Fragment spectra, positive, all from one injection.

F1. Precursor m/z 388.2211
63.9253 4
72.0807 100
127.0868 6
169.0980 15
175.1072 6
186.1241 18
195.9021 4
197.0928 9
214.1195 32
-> Fragments with one fitting formula: 127.0868 C6H11N2O+, 72.0807 C4H10N+. RT 2.0 min.

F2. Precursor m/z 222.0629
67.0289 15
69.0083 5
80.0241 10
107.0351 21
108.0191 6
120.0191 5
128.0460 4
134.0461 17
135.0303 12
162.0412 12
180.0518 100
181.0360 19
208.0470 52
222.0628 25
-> [M+H]+ of C8H7N5O3; a weak lead is COC(=O)c1cnc2nc(N)[nH]c(=O)c2n1 or something close to it. Class: Pteridines and derivatives. (p = 0.51). RT 2.1 min.
Chance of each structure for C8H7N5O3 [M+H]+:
COC(=O)c1cnc2nc(N)[nH]c(=O)c2n1, p=33%
none of these, p=67%
Peaks:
222.0628 = precursor
208.0470 = C7H6N5O3+ loss of CH2
181.0360 = C6H5N4O3+ loss of C2H3N
180.0518 = C6H6N5O2+ loss of C2H2O
162.0412 = C6H4N5O+ loss of C2H4O2
135.0303 = C5H3N4O+ loss of C3H5NO2
134.0461 = C5H4N5+ loss of C3H4O3
128.0460 = C4H6N3O2+ loss of C4H2N2O
108.0191 = C4H2N3O+
107.0351 = C4H3N4+
80.0241 = C3H2N3+
69.0083 = C2HN2O+
67.0289 = C3H3N2+

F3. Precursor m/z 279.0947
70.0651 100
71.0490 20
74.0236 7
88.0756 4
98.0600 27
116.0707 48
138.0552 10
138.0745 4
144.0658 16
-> Best ion formula, uncertain: C11H16N2NaO5+. Another ion of the same compound would help confirm this. (p = 0.62). RT 2.1 min.
Peaks:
144.0658 = C6H10NO3+
138.0552 = C7H8NO2+
116.0707 = C5H10NO2+
98.0600 = C5H8NO+
88.0756 = C4H10NO+
74.0236 = C2H4NO2+
71.0490 = C4H7O+
70.0651 = C4H8N+

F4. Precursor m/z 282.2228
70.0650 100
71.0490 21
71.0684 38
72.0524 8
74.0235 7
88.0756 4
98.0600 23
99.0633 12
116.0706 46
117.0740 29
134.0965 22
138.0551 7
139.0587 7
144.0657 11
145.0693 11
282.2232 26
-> Best ion formula, uncertain: C20H28N+. This scan alone may not settle the call. Much of the strong signal is not assigned to this ion. RT 2.2 min.

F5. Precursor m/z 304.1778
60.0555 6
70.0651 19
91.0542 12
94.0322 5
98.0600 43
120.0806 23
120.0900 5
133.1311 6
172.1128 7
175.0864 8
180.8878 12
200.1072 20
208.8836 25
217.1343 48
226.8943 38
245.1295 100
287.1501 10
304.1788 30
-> Ion formula C15H22N5O2+; adduct and structure open. RT 2.2 min.

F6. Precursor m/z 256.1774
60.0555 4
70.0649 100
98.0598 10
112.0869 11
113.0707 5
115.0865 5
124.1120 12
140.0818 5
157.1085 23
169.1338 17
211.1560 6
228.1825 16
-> Best ion formula, uncertain: C11H22N5O2+. This spectrum alone may not be enough to confirm it. (p = 0.80). RT 2.2 min.
Chance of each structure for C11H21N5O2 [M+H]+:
NC(N)=NCCCCNC(=O)C1CCCN1C=O, p=24%
none of these, p=76%
Peaks:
228.1825 = C10H22N5O+ loss of CO
211.1560 = C10H19N4O+ loss of CH3NO
169.1338 = C9H17N2O+ loss of C2H5N3O
157.1085 = C6H13N4O+ loss of C5H9NO
140.0818 = C6H10N3O+
124.1120 = C8H14N+
115.0865 = C5H11N2O+
113.0707 = C5H9N2O+
112.0869 = C5H10N3+
98.0598 = C5H8NO+
70.0649 = C4H8N+

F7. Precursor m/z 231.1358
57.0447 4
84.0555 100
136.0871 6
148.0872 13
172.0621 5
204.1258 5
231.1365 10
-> Ion C11H15N6+, likely [M+H]+ of C11H14N6; structure open. (p = 0.89). RT 2.2 min.
Chance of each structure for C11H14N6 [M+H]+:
Cn1cnnc1CNc1ncnc2c1CCC2, p=15%
Cc1c(C#N)c(N)n(Cc2nncn2C)c1C, p=7%
CNc1ccc(Nc2ncnc(NC)n2)cc1, p=5%
none of these, p=73%
Peaks:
231.1365 = precursor
172.0621 = C8H6N5+ loss of C3H9N
148.0872 = C8H10N3+ loss of C3H5N3
136.0871 = C7H10N3+ loss of C4H5N3
84.0555 = C3H6N3+
57.0447 = C2H5N2+

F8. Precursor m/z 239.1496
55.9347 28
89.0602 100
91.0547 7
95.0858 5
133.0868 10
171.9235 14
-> [M+H]+ of C10H22O6, probably pentaethylene glycol, OCCOCCOCCOCCOCCO. (p = 0.76). RT 2.3 min.
Chance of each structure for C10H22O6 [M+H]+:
pentaethylene glycol, OCCOCCOCCOCCOCCO, p=76%
none of these, p=24%
Peaks:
133.0868 = C6H13O3+ (piece *CCOCCOCCO)
95.0858 = C7H11+
91.0547 = C7H7+
89.0602 = C4H9O2+ (piece *CCOCCO)

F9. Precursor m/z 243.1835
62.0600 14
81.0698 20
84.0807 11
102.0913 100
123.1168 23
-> Fragments with one fitting formula: 123.1168 C9H15+, 84.0807 C5H10N+, 81.0698 C6H9+. RT 2.3 min.

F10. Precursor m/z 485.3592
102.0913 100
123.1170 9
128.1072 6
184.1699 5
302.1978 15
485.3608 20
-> [M+H]+ of C26H48N2O6, probably CC1(C)CC(OC(=O)CCC(=O)OC2CC(C)(C)N(CCO)C(C)(C)C2)CC(C)(C)N1CCO. Class: Piperidines. (p = 0.72). RT 2.3 min.
Chance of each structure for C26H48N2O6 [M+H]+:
CC1(C)CC(OC(=O)CCC(=O)OC2CC(C)(C)N(CCO)C(C)(C)C2)CC(C)(C)N1CCO, p=72%
CCON1C(C)(C)CC(OC(=O)CCC(=O)OC2CC(C)(C)N(OCC)C(C)(C)C2)CC1(C)C, p=4%
none of these, p=24%
Peaks:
485.3608 = precursor
184.1699 = C11H22NO+ (piece *C1CC(C)(C)N(CCO)C(C)(C)C1)
128.1072 = C7H14NO+
123.1170 = C9H15+
102.0913 = C5H12NO+

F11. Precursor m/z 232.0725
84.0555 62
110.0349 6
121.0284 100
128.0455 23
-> Ion C11H10N3O3+, likely [M+H]+ of C11H9N3O3; structure open. (p = 0.76). RT 2.4 min.
Peaks:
128.0455 = C4H6N3O2+
121.0284 = C7H5O2+
110.0349 = C4H4N3O+
84.0555 = C3H6N3+

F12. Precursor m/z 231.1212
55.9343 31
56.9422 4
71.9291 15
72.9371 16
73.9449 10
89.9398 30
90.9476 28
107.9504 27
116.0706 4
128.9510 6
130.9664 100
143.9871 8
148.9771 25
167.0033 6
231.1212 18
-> Best ion formula, uncertain: C10H16N4NaO+. Another ion of the same compound would help confirm this. Much of the strong signal is not assigned to this ion. RT 2.5 min.

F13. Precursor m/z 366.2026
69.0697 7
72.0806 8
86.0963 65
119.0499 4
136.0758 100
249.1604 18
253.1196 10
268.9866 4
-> [M+H]+ of C18H27N3O5; a weak lead is Tyr-Leu-Ala, CC(C)CC(NC(=O)C(N)Cc1ccc(O)cc1)C(=O)NC(C)C(=O)O or something close to it. (p = 0.52). RT 2.5 min.
Chance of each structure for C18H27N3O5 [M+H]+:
Tyr-Leu-Ala, CC(C)CC(NC(=O)C(N)Cc1ccc(O)cc1)C(=O)NC(C)C(=O)O, p=8%
Tyr-Ile-Ala, CCC(C)C(NC(=O)C(N)Cc1ccc(O)cc1)C(=O)NC(C)C(=O)O, p=3%
none of these, p=89%
Peaks:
249.1604 = C14H21N2O2+
136.0758 = C8H10NO+
119.0499 = C8H7O+
86.0963 = C5H12N+
72.0806 = C4H10N+
69.0697 = C5H9+

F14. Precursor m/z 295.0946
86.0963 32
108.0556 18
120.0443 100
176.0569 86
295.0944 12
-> Ion formula C14H11N6O2+; adduct and structure open. (p = 0.97). RT 2.5 min.
Chance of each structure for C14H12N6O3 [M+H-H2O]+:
Pteroic acid, Nc1nc(O)c2nc(CNc3ccc(C(=O)O)cc3)cnc2n1, p=30%
none of these, p=70%
Peaks:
295.0944 = precursor
176.0569 = C7H6N5O+
120.0443 = C7H6NO+
108.0556 = C5H6N3+

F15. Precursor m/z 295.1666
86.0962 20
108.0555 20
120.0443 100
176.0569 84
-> [M+H]+ of C15H22N2O4; a weak lead is H-Leu-Tyr-OH, CC(C)CC(N)C(=O)NC(Cc1ccc(O)cc1)C(=O)O or something close to it. This scan alone may not settle the call. (p = 0.64). RT 2.5 min.
Chance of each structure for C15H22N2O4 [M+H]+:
H-Leu-Tyr-OH, CC(C)CC(N)C(=O)NC(Cc1ccc(O)cc1)C(=O)O, p=47%
Ile-Tyr, CCC(C)C(N)C(=O)NC(Cc1ccc(O)cc1)C(=O)O, p=8%
none of these, p=45%
Peaks:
120.0443 = C7H6NO+
86.0962 = C5H12N+

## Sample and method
Sample origin: Burkholderia
Mass spectrometer: Orbitrap ID-X
Preparation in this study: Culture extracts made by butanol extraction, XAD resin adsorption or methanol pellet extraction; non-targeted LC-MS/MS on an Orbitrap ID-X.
Genotype: empty vector control
Extract: butanol
Method: Orbitrap ID-X LC-MS/MS
Title: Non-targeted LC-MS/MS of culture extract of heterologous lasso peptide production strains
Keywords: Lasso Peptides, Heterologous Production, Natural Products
